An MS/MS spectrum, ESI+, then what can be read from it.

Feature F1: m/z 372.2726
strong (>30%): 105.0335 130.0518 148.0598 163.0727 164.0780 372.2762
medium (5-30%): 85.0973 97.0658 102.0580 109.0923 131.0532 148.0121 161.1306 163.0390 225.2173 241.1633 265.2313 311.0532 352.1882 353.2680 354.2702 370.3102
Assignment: Assigned ions: 163.0390 C9H7O3+, 148.0598 C5H10NO4+, 105.0335 C7H5O+, 97.0658 C6H9O+. Tentative composition C20H38NO5+. RT = 370 s

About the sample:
Organism or sample type: Homo sapiens
Instrument: maXis
Sample metadata: method: reverse phase C18, positive ESI, maXis II; material: skin swab; clinical group: deceased; extract: 80% methanol; treatment: decomposition of donor body outdoors
Project: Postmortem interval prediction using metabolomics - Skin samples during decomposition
